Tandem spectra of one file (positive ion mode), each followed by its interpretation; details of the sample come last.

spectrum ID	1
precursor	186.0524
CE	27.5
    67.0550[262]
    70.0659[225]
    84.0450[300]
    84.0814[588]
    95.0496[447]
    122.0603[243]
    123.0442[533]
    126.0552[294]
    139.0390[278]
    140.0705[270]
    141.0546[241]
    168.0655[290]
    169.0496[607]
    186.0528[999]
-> By mass alone: 169.0496 C8H9O4+, 141.0546 C7H9O3+, 139.0390 C7H7O3+, 123.0442 C7H7O2+, 122.0603 C7H8NO+, 95.0496 C6H7O+, 84.0450 C4H6NO+.

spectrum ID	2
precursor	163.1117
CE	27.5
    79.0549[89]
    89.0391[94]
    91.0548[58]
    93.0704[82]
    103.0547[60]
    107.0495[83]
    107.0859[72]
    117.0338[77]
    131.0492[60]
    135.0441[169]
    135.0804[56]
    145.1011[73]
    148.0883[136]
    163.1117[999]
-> Ion formula C11H15O+; adduct and structure open. Confidence 1.00.
Peak formulas, by exact mass: 163.1117 precursor | 148.0883 C10H12O+• | 145.1011 C11H13+ | 135.0804 C9H11O+ | 107.0859 C8H11+ | 107.0495 C7H7O+ | 103.0547 C8H7+ | 93.0704 C7H9+ | 91.0548 C7H7+ | 89.0391 C7H5+ | 79.0549 C6H7+

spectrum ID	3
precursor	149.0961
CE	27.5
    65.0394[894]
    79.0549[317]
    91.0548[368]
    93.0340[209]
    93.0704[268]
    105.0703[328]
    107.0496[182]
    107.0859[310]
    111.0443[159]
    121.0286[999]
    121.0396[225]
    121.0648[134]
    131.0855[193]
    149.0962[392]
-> Ion formula C10H13O+; adduct and structure open. Confidence 1.00.
Peak formulas, by exact mass: 149.0962 precursor | 131.0855 C10H11+ | 121.0648 C8H9O+ | 107.0859 C8H11+ | 107.0496 C7H7O+ | 105.0703 C8H9+ | 93.0704 C7H9+ | 93.0340 C6H5O+ | 91.0548 C7H7+ | 79.0549 C6H7+ | 65.0394 C5H5+

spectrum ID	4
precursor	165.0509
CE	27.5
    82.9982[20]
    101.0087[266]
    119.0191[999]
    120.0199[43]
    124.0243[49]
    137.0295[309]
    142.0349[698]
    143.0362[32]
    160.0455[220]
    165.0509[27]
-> Likely magnesium adduct ion: MgC6H9N2O2+. Confidence 0.76.

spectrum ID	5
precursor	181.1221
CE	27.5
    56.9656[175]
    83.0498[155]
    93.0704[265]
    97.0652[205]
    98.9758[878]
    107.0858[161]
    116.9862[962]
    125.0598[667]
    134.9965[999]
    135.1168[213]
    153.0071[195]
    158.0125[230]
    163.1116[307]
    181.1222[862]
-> Ion C11H17O2+, likely [M+H]+ of C11H16O2; structure open. Some main peaks are unassigned, so the spectrum may be mixed.

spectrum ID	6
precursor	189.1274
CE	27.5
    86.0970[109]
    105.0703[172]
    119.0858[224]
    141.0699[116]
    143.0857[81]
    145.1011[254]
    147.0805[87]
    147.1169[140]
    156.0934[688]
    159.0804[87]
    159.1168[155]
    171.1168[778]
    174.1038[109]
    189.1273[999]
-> Losses from the precursor: H2O to 171.1168, CH2O to 159.1168, C2H2O to 147.1169, C3H6 to 147.0805. By mass alone: 171.1168 C13H15+, 159.1168 C12H15+, 147.1169 C11H15+, 145.1011 C11H13+, 143.0857 C11H11+, 119.0858 C9H11+, 105.0703 C8H9+.

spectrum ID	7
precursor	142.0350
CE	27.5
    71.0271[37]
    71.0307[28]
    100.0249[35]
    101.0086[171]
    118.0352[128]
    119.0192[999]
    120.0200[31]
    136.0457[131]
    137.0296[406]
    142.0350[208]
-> Likely magnesium adduct ion: MgC4H8NO3+. Confidence 0.95.

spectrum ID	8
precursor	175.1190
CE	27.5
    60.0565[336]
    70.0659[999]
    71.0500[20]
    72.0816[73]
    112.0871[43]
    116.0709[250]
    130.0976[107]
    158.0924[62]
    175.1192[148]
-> [M+H]+ of C6H14N4O2; best candidate, uncertain: Arginine, NC(N)=NCCCC(N)C(=O)O. Confidence 0.69.
Peak formulas, by exact mass: 175.1192 precursor | 158.0924 C6H12N3O2+ | 130.0976 C5H12N3O+ | 116.0709 C5H10NO2+ | 112.0871 C5H10N3+ | 72.0816 C4H10N+ | 70.0659 C4H8N+
Chance of each structure for C6H14N4O2 [M+H]+: 0.69 Arginine, NC(N)=NCCCC(N)C(=O)O | 0.31 other

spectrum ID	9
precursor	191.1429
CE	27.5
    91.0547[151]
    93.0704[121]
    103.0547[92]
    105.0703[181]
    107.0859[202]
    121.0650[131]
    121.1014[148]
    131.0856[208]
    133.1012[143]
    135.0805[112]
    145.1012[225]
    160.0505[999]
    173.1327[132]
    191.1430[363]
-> Ion formula C13H19O+; adduct and structure open. Confidence 1.00.
Peak formulas, by exact mass: 191.1430 precursor | 173.1327 C13H17+ | 145.1012 C11H13+ | 135.0805 C9H11O+ | 133.1012 C10H13+ | 131.0856 C10H11+ | 121.1014 C9H13+ | 121.0650 C8H9O+ | 107.0859 C8H11+ | 105.0703 C8H9+ | 103.0547 C8H7+ | 93.0704 C7H9+ | 91.0547 C7H7+
Chance of each structure for C13H18O [M+H]+: 0.08 4-(6,6-dimethyl-2-bicyclo[3.1.1]hept-2-enyl)but-3-en-2-one, CC(=O)C=CC1=CCC2CC1C2(C)C | 0.04 4-[(E)-but-2-enylidene]-3,5,5-trimethylcyclohex-2-en-1-one, CC=CC=C1C(C)=CC(=O)CC1(C)C | 0.88 other

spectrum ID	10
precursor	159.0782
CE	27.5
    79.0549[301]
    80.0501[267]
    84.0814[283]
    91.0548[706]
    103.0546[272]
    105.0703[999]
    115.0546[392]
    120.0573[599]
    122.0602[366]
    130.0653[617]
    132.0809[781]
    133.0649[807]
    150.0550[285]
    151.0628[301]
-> By mass alone: 130.0653 C9H8N+, 115.0546 C9H7+, 105.0703 C8H9+, 103.0546 C8H7+, 91.0548 C7H7+, 84.0814 C5H10N+.

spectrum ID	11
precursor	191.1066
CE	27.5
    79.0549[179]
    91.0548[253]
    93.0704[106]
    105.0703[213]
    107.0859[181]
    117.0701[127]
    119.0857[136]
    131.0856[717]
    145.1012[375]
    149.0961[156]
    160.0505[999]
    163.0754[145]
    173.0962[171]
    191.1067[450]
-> Ion formula C12H15O2+; adduct and structure open. Confidence 1.00.
Peak formulas, by exact mass: 191.1067 precursor | 173.0962 C12H13O+ | 163.0754 C10H11O2+ | 149.0961 C10H13O+ | 145.1012 C11H13+ | 131.0856 C10H11+ | 119.0857 C9H11+ | 117.0701 C9H9+ | 107.0859 C8H11+ | 105.0703 C8H9+ | 93.0704 C7H9+ | 91.0548 C7H7+ | 79.0549 C6H7+

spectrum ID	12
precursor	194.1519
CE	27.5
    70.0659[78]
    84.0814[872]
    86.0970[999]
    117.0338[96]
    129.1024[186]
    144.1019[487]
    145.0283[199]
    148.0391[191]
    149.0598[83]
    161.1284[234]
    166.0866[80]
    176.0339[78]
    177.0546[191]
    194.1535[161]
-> By mass alone: 86.0970 C5H12N+.

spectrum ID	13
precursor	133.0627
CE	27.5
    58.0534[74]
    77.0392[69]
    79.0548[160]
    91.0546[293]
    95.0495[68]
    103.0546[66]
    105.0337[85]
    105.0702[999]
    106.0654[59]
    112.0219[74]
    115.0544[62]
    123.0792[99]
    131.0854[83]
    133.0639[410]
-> By mass alone: 95.0495 C6H7O+, 91.0546 C7H7+, 77.0392 C6H5+.

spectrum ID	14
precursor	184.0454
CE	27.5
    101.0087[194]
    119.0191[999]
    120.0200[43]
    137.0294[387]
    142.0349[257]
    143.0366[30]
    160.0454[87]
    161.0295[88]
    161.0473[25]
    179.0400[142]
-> Likely magnesium adduct ion: MgC6H10NO4+. Confidence 0.63.

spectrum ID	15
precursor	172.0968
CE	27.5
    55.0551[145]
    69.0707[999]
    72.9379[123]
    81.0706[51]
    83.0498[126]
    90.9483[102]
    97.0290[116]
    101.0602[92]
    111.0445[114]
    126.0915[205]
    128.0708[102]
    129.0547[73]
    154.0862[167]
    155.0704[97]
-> Ion C8H14NO3+, likely [M+H]+ of C8H13NO3; structure open. Confidence 0.85.
Peak formulas, by exact mass: 155.0704 C8H11O3+ | 154.0862 C8H12NO2+ | 129.0547 C6H9O3+ | 128.0708 C6H10NO2+ | 126.0915 C7H12NO+ | 111.0445 C6H7O2+ | 101.0602 C5H9O2+ | 97.0290 C5H5O2+ | 83.0498 C5H7O+ | 81.0706 C6H9+ | 69.0707 C5H9+ | 55.0551 C4H7+

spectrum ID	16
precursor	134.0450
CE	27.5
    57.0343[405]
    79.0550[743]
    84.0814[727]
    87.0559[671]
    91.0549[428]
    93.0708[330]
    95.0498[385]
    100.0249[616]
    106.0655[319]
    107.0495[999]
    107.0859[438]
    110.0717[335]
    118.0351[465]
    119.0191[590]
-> No confident match or formula.

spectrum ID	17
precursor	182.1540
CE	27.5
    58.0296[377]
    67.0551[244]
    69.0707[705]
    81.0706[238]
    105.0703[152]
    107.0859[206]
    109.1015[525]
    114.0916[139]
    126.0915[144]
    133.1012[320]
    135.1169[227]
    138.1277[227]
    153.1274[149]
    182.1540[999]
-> Ion C11H20NO+, likely [M+H]+ of C11H19NO; structure open. Confidence 0.84.
Peak formulas, by exact mass: 182.1540 precursor | 153.1274 C10H17O+ | 138.1277 C9H16N+ | 135.1169 C10H15+ | 133.1012 C10H13+ | 126.0915 C7H12NO+ | 114.0916 C6H12NO+ | 109.1015 C8H13+ | 107.0859 C8H11+ | 105.0703 C8H9+ | 81.0706 C6H9+ | 69.0707 C5H9+ | 67.0551 C5H7+ | 58.0296 C2H4NO+

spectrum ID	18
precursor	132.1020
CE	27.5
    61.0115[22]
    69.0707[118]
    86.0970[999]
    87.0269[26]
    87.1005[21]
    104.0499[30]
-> [M+H]+ of C6H13NO2; a weak lead is Isoleucine, CCC(C)C(N)C(=O)O or something close to it. Confidence 0.53.
Peak formulas, by exact mass: 86.0970 C5H12N+ | 69.0707 C5H9+
Chance of each structure for C6H13NO2 [M+H]+: 0.53 Isoleucine, CCC(C)C(N)C(=O)O | 0.09 Leucine, CC(C)CC(N)C(=O)O | 0.03 Norleucine, CCCCC(N)C(=O)O | 0.35 other

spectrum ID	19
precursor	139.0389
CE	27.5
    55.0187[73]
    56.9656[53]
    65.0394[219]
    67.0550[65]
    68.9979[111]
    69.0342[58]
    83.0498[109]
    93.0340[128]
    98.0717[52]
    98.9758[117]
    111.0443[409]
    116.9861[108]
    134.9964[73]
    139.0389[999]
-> Ion C7H7O3+, likely [M+H]+ of C7H6O3; structure open. Confidence 0.83.
Peak formulas, by exact mass: 139.0389 precursor | 111.0443 C6H7O2+ | 93.0340 C6H5O+ | 83.0498 C5H7O+ | 69.0342 C4H5O+ | 68.9979 C3HO2+ | 67.0550 C5H7+ | 65.0394 C5H5+ | 55.0187 C3H3O+
Chance of each structure for C7H6O3 [M+H]+: 0.13 3,6-dihydroxycyclohepta-2,4,6-trien-1-one, O=c1cc(O)ccc(O)c1 | 0.10 6-methyl-4-oxopyran-2-carbaldehyde, Cc1cc(=O)cc(C=O)o1 | 0.06 2-ethenyl-3-hydroxypyran-4-one, C=Cc1occc(=O)c1O | 0.04 3-ethenyl-4-hydroxypyran-2-one, C=Cc1c(O)ccoc1=O | 0.67 other

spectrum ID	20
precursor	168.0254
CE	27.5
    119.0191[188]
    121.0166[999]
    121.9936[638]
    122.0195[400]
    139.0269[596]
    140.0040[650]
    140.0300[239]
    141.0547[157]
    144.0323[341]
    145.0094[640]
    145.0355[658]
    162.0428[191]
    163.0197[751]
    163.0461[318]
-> Unknown.

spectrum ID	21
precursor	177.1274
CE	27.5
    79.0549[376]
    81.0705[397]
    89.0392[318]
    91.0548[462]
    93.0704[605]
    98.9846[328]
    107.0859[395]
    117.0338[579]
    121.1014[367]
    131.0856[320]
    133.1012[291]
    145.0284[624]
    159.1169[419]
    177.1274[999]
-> Ion formula C12H17O+; adduct and structure open. Confidence 1.00.
Peak formulas, by exact mass: 177.1274 precursor | 159.1169 C12H15+ | 133.1012 C10H13+ | 131.0856 C10H11+ | 121.1014 C9H13+ | 107.0859 C8H11+ | 93.0704 C7H9+ | 91.0548 C7H7+ | 89.0392 C7H5+ | 81.0705 C6H9+ | 79.0549 C6H7+

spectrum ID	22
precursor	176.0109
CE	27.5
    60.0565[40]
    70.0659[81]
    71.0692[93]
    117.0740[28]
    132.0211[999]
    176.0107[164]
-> Candidate ion formulas, none certain: C6H7ClNO3+ (score 0.20, explains 41%). Losses from the precursor: CO2 to 132.0211.

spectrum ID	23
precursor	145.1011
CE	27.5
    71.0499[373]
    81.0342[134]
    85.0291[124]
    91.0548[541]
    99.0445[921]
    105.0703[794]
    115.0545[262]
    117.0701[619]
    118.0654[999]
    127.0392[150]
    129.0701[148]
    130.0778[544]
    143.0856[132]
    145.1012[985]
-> Best ion formula, uncertain: C11H13+. This spectrum alone may not be enough to confirm it. Confidence 0.84.
Peak formulas, by exact mass: 145.1012 precursor | 130.0778 C10H10+• | 129.0701 C10H9+ | 117.0701 C9H9+ | 115.0545 C9H7+ | 105.0703 C8H9+ | 91.0548 C7H7+

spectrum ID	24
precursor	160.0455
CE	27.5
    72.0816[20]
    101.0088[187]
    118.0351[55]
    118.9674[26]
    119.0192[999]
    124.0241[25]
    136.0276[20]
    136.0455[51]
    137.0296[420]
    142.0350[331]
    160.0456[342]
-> Likely magnesium adduct ion: MgC4H10NO4+. Confidence 0.59.

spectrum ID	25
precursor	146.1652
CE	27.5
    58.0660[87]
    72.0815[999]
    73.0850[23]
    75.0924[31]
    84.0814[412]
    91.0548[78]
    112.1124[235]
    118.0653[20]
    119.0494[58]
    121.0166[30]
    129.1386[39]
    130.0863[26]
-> Likely spermidine, NCCCCNCCCN (C7H19N3, [M+H]+). Confidence 0.89.
Peak formulas, by exact mass: 72.0815 C4H10N+ from *CCCCN | 58.0660 C3H8N+
Chance of each structure for C7H19N3 [M+H]+: 0.89 spermidine, NCCCCNCCCN | 0.11 other

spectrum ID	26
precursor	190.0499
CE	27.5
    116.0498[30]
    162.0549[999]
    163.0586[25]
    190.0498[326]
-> [M+H]+ of C10H7NO3; best candidate, uncertain: Kynurenic acid, O=C(O)c1cc(=O)c2ccccc2[nH]1. Confidence 0.65.
Peak formulas, by exact mass: 190.0498 precursor | 162.0549 C9H8NO2+
Chance of each structure for C10H7NO3 [M+H]+: 0.65 Kynurenic acid, O=C(O)c1cc(=O)c2ccccc2[nH]1 | 0.05 8-hydroxy-2-quinolinecarboxylic acid, O=C(O)c1ccc2cccc(O)c2n1 | 0.30 other

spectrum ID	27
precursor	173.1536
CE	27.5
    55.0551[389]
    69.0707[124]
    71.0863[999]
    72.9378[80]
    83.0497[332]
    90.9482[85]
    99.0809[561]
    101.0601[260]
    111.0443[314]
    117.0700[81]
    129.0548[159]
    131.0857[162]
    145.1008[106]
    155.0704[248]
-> Ion C10H21O2+, likely [M+H]+ of C10H20O2; structure open. Confidence 0.86.
Peak formulas, by exact mass: 101.0601 C5H9O2+ | 99.0809 C6H11O+ | 83.0497 C5H7O+ | 71.0863 C5H11+ | 69.0707 C5H9+ | 55.0551 C4H7+

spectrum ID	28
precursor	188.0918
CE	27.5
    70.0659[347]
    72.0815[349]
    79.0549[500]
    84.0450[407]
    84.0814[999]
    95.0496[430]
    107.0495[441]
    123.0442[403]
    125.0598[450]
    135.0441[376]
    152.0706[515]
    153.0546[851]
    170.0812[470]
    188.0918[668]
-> Ion formula C8H14NO4+; adduct and structure open. Confidence 1.00.
Peak formulas, by exact mass: 188.0918 precursor | 170.0812 C8H12NO3+ | 153.0546 C8H9O3+ | 152.0706 C8H10NO2+ | 135.0441 C8H7O2+ | 125.0598 C7H9O2+ | 123.0442 C7H7O2+ | 107.0495 C7H7O+ | 95.0496 C6H7O+ | 84.0814 C5H10N+ | 84.0450 C4H6NO+ | 79.0549 C6H7+ | 72.0815 C4H10N+ | 70.0659 C4H8N+
Chance of each structure for C8H10O4 [M+NH4]+: 0.20 3,4-dihydroxyphenylglycol, OCC(O)c1ccc(O)c(O)c1 | 0.80 other

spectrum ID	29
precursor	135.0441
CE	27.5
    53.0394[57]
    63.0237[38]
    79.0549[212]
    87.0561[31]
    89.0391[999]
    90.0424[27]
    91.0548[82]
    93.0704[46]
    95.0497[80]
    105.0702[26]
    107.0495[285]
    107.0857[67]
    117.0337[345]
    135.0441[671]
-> Ion C8H7O2+, likely [M+H]+ of C8H6O2; structure open. Confidence 0.80.
Peak formulas, by exact mass: 135.0441 precursor | 117.0337 C8H5O+ | 107.0495 C7H7O+ | 91.0548 C7H7+ | 89.0391 C7H5+ | 79.0549 C6H7+ | 53.0394 C4H5+
Chance of each structure for C8H6O2 [M+H]+: 0.05 Phthalide, O=C1OCc2ccccc21 | 0.05 cycloocta-2,5,7-triene-1,4-dione, O=c1ccccc(=O)cc1 | 0.04 4H-1-benzofuran-2-one, O=C1C=C2CC=CC=C2O1 | 0.03 Phthalaldehyde, O=Cc1ccccc1C=O | 0.83 other

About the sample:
Species named by the depositors: Portulaca oleracea
Instrument: Q Exactive
Project: Reference metabolome of Portulaca oleracea, several tissues, redundant spectra removed
